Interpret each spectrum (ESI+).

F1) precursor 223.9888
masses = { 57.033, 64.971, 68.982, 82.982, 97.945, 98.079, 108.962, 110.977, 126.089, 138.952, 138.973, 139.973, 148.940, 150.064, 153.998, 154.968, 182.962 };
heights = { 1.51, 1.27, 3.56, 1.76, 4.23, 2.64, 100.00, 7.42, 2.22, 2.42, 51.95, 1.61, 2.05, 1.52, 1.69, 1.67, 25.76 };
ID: Likely inorganic or metal-containing ion. (p = 0.80). Retention time: 59 s.

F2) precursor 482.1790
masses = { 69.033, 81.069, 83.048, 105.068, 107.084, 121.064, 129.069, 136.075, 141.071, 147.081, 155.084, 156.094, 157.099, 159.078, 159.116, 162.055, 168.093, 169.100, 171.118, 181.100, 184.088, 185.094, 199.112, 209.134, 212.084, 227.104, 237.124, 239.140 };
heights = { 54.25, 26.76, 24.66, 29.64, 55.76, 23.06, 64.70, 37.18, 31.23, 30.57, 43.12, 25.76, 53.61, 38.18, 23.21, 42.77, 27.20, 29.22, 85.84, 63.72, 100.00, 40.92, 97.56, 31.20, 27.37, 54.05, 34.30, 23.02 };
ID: Ion formula probably C25H25N5NaO4+. Another ion of the same compound would help confirm this. (p = 0.76). Retention time: 307 s.
Peaks:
  69.033: C4H5O+
  81.069: C6H9+
  107.084: C8H11+
  121.064: C8H9O+
  129.069: C10H9+
  136.075: C8H10NO+
  141.071: C11H9+
  147.081: C10H11O+
  156.094: C12H12+•
  159.078: C9H12NaO+
  159.116: C12H15+
  162.055: C9H8NO2+
  168.093: C13H12+•
  169.100: C13H13+
  181.100: C14H13+
  184.088: C13H12O+•
  199.112: C14H15O+
  212.084: C14H12O2+•
  227.104: C13H16NaO2+

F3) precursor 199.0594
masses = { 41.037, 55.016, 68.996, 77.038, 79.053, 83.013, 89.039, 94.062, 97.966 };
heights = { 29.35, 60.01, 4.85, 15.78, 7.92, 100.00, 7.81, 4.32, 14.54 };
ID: Likely formula C9H10O5 ([M+H]+, ion C9H11O5+). (p = 0.89). Retention time: 137 s.
Peaks:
  68.996: C3HO2+ (C6H10O3 lost)
  77.038: C6H5+ (C3H6O5 lost)
  79.053: C6H7+ (C3H4O5 lost)
  83.013: C4H3O2+ (C5H8O3 lost)
  89.039: C7H5+ (C2H6O5 lost)

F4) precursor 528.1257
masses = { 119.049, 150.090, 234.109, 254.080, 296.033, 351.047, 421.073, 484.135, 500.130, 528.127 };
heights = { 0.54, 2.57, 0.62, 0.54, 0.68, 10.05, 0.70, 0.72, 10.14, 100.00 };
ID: Mass differences fit CO to 500.130. Ranked ion formulas (unconfirmed): C22H27NO12P+ 0.12; C27H23NNaO9+ 0.10. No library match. Retention time: 266 s.

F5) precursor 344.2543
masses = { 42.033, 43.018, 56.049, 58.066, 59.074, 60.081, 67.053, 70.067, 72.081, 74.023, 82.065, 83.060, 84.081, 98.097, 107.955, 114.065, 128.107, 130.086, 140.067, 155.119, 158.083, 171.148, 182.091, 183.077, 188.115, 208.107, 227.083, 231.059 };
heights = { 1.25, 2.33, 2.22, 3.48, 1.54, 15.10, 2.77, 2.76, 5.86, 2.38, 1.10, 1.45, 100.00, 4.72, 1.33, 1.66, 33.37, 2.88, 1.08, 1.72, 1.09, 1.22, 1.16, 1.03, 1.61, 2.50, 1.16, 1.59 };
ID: Small ions: 84.081 C5H10N+, 72.081 C4H10N+, 60.081 C3H10N+. Ranked ion formulas (unconfirmed): C17H34N3O4+ 0.19. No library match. Retention time: 68 s.

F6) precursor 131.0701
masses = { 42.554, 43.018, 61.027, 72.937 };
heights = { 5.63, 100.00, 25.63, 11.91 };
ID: Likely formula C6H10O3 ([M+H]+, ion C6H11O3+). (p = 0.88). Retention time: 92 s.
Peaks:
  43.018: C2H3O+ (C4H8O2 lost)
  61.027: C2H5O2+ (C4H6O lost)
Candidates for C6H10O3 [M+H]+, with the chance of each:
  3-Oxobutyl acetate, CC(=O)CCOC(C)=O (13%)
  propyl 2-oxopropanoate, CCCOC(=O)C(C)=O (6%)
  other (81%)

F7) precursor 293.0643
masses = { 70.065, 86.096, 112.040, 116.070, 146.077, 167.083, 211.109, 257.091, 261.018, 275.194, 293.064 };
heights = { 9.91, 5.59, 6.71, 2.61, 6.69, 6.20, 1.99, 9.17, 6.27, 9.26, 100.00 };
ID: Small ions: 116.070 C5H10NO2+, 112.040 C5H6NO2+, 86.096 C5H12N+, 70.065 C4H8N+. Formula: undetermined. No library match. Retention time: 66 s.

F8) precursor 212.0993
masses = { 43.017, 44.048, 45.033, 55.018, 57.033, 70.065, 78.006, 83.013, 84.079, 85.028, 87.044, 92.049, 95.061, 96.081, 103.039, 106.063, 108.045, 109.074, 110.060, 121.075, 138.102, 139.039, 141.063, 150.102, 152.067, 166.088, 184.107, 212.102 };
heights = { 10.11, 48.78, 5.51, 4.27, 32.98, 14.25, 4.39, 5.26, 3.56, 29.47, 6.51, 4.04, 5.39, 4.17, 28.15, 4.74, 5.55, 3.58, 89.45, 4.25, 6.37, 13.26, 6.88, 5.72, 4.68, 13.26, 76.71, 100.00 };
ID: Small ions: 103.039 C4H7O3+, 87.044 C4H7O2+, 85.028 C4H5O2+, 70.065 C4H8N+, 57.033 C3H5O+, 45.033 C2H5O+, 44.048 C2H6N+, 43.017 C2H3O+. Formula: undetermined. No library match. Retention time: 74 s.

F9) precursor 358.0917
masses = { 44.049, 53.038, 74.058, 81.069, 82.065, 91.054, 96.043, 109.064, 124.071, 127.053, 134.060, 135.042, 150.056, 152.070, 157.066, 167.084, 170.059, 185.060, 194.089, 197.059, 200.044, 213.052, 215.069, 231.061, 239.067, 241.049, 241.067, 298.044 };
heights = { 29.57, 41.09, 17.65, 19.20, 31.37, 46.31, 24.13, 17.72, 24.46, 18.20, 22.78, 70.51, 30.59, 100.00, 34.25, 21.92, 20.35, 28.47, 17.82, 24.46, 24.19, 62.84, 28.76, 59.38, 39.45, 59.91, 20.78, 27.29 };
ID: [M+H]+ of C13H18F3NO5S, probably CC(C)(C)OC(=O)N1C2C=C(OS(=O)(=O)C(F)(F)F)CC1CC2. (p = 0.71). Retention time: 193 s.
Peaks:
  44.049: C2H6N+
  53.038: C4H5+
  81.069: C6H9+
  82.065: C5H8N+
  109.064: C7H9O+
  127.053: C10H7+
  134.060: C8H8NO+
  135.042: C6H6F3+
  152.070: C8H10NO2+
  170.059: C11H8NO+ (C2H11F3O4S lost)
  194.089: C12H12F2+•
  197.059: C8H12F3S+ (C5H7NO5 lost)
  200.044: C10H7F3O+•
  213.052: C11H8F3O+ (C2H11NO4S lost)
  231.061: C11H10F3O2+ (C2H9NO3S lost)
Candidates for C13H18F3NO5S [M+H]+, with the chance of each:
  CC(C)(C)OC(=O)N1C2C=C(OS(=O)(=O)C(F)(F)F)CC1CC2 (71%)
  other (29%)

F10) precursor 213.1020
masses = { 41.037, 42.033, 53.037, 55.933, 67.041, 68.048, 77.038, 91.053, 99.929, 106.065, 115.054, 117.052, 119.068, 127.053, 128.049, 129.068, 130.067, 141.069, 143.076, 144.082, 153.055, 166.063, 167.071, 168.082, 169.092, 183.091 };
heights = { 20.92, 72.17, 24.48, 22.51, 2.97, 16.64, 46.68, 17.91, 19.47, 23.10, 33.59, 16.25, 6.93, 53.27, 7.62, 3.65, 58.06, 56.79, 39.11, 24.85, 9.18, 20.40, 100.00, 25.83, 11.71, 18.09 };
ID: The ion is C13H13N2O+. A better scan would help confirm this. Retention time: 274 s.

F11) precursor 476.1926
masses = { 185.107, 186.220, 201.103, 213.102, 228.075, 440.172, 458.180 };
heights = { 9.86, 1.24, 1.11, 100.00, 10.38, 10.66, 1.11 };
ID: Likely formula C25H25N5O5 ([M+H]+, ion C25H26N5O5+). (p = 0.89). Retention time: 278 s.
Peaks:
  185.107: C12H13N2+
  213.102: C13H13N2O+
  228.075: C12H10N3O2+
  440.172: C25H22N5O3+ (2 H2O lost)

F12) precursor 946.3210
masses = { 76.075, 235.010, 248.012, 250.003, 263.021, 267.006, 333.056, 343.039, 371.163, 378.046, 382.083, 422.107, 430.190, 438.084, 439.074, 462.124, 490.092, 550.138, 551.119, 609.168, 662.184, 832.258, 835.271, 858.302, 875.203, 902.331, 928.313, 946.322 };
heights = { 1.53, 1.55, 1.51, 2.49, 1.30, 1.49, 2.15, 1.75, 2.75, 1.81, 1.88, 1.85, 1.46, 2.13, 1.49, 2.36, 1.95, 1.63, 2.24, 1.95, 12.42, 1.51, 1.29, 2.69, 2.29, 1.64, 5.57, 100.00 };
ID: Mass differences fit H2O to 928.313, CO2 to 902.331. Small ions: 76.075 C3H10NO+. Formula: undetermined. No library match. Retention time: 211 s.

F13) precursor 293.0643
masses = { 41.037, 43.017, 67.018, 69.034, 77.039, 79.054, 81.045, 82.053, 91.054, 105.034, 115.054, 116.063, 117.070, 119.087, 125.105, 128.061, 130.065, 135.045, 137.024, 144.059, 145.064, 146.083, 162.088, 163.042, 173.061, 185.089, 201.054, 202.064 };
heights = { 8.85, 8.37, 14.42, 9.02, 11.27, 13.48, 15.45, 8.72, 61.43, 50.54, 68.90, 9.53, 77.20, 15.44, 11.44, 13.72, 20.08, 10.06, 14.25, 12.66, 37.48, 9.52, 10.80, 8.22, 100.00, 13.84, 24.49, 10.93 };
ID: Likely formula C14H12O7 ([M+H]+, ion C14H13O7+). (p = 0.93). Retention time: 116 s.
Peaks:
  43.017: C2H3O+
  67.018: C4H3O+
  69.034: C4H5O+
  77.039: C6H5+
  79.054: C6H7+
  91.054: C7H7+
  105.034: C7H5O+ (C7H8O6 lost)
  115.054: C9H7+ (C5H6O7 lost)
  117.070: C9H9+ (C5H4O7 lost)
  128.061: C10H8+•
  135.045: C8H7O2+ (C6H6O5 lost)
  137.024: C7H5O3+ (C7H8O4 lost)
  145.064: C10H9O+ (C4H4O6 lost)
  201.054: C12H9O3+ (C2H4O4 lost)

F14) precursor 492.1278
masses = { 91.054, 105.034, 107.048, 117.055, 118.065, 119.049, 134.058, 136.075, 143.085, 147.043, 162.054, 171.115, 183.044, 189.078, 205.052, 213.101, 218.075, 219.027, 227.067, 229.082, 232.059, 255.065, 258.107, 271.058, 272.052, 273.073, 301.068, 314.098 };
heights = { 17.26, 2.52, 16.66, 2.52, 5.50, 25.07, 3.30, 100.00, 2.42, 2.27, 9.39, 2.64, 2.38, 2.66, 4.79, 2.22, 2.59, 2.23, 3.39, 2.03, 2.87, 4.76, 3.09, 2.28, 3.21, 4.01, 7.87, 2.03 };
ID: Ion formula probably C26H22NO9+. (p = 0.54). Retention time: 245 s.
Peaks:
  91.054: C7H7+
  107.048: C7H7O+
  118.065: C8H8N+
  119.049: C8H7O+
  136.075: C8H10NO+
  162.054: C9H8NO2+
  255.065: C15H11O4+

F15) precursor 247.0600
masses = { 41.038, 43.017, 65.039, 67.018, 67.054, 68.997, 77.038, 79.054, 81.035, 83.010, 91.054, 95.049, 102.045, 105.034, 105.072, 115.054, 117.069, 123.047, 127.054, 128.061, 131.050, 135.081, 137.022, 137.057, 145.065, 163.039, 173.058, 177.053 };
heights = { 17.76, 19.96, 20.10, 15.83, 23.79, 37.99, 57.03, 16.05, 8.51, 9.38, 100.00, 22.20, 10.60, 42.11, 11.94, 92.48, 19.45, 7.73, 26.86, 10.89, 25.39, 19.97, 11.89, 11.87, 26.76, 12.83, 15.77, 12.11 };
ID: Likely formula C13H10O5 ([M+H]+, ion C13H11O5+). (p = 0.79). Retention time: 198 s.
Peaks:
  41.038: C3H5+
  43.017: C2H3O+
  65.039: C5H5+ (C8H6O5 lost)
  67.018: C4H3O+ (C9H8O4 lost)
  67.054: C5H7+ (C8H4O5 lost)
  68.997: C3HO2+ (C10H10O3 lost)
  77.038: C6H5+ (C7H6O5 lost)
  79.054: C6H7+ (C7H4O5 lost)
  91.054: C7H7+ (C6H4O5 lost)
  95.049: C6H7O+ (C7H4O4 lost)
  105.034: C7H5O+ (C6H6O4 lost)
  115.054: C9H7+ (C4H4O5 lost)
  117.069: C9H9+ (C4H2O5 lost)
  127.054: C10H7+ (C3H4O5 lost)
  128.061: C10H8+•
  145.065: C10H9O+ (C3H2O4 lost)
  163.039: C9H7O3+ (C4H4O2 lost)
Candidates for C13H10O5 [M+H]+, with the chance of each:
  7,8-dihydroxy-3,9-dimethylpyrano[4,3-b][1]benzofuran-1-one, Cc1cc2oc3cc(O)c(O)c(C)c3c2c(=O)o1 (9%)
  6,7-dihydroxy-3,8-dimethylpyrano[4,3-b][1]benzofuran-1-one, Cc1cc2oc3c(O)c(O)c(C)cc3c2c(=O)o1 (5%)
  Citromycin, Cc1cc(=O)c2c(o1)-c1cc(O)c(O)cc1OC2 (3%)
  other (83%)

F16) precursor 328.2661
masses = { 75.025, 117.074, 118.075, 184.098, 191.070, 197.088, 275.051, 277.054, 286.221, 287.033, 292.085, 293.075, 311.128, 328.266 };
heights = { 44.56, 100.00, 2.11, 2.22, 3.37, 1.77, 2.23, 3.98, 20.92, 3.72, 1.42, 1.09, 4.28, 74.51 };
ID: Mass differences fit C3H6 to 286.221. Ranked ion formulas (unconfirmed): C19H38NOS+ 0.34. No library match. Retention time: 145 s.

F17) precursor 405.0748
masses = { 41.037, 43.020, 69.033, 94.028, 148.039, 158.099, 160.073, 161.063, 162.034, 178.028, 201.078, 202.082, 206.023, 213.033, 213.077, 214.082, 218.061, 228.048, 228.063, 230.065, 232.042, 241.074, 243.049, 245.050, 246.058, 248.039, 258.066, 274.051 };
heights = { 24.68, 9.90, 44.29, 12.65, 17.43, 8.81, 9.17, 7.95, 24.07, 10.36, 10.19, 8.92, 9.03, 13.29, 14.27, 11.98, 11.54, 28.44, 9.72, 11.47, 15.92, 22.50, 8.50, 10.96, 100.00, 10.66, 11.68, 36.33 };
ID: Ranked ion formulas (unconfirmed): C18H17N2O7S+ 0.13. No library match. Retention time: 225 s.

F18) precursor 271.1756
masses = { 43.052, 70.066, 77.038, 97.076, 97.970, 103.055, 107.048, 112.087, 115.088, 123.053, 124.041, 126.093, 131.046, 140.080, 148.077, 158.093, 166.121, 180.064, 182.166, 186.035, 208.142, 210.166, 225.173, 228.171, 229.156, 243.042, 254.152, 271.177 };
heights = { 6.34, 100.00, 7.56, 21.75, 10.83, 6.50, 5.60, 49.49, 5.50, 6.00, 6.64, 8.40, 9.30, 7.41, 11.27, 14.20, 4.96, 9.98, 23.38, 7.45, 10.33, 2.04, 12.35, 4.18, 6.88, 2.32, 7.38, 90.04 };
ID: Ranked ion formulas (unconfirmed): C12H23N4O3+ 0.88. The first would be C12H22N4O3 as [M+H]+. Under C12H23N4O3+: fragments: 229.156 C11H21N2O3+, 228.171 C11H22N3O2+, 158.093 C6H12N3O2+, 112.087 C5H10N3+, 107.048 C7H7O+, 103.055 C8H7+, 97.076 C5H9N2+, 77.038 C6H5+, 70.066 C4H8N+. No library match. Retention time: 130 s.

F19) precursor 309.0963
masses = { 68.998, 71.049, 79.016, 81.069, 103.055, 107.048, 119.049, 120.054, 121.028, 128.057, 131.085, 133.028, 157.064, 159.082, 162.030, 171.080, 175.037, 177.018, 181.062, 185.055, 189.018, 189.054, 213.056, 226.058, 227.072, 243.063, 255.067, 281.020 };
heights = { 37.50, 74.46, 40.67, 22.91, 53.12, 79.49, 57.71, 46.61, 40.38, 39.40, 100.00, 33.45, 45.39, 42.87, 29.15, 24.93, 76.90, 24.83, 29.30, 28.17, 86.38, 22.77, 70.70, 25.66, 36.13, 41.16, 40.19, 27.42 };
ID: Ion formula probably C15H17O7+. (p = 0.83). Retention time: 187 s.
Peaks:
  68.998: C3HO2+
  71.049: C4H7O+
  81.069: C6H9+
  103.055: C8H7+
  107.048: C7H7O+
  119.049: C8H7O+ (C7H10O6 lost)
  121.028: C7H5O2+ (C8H12O5 lost)
  131.085: C10H11+ (C5H6O7 lost)
  133.028: C8H5O2+ (C7H12O5 lost)
  157.064: C11H9O+ (C4H8O6 lost)
  162.030: C9H6O3+•
  171.080: C12H11O+ (C3H6O6 lost)
  177.018: C9H5O4+ (C6H12O3 lost)
  189.054: C11H9O3+ (C4H8O4 lost)

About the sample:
Species: Penicillium atrosanguineum
Mass spectrometer: 6545 Q-TOF LC/MS
Preparation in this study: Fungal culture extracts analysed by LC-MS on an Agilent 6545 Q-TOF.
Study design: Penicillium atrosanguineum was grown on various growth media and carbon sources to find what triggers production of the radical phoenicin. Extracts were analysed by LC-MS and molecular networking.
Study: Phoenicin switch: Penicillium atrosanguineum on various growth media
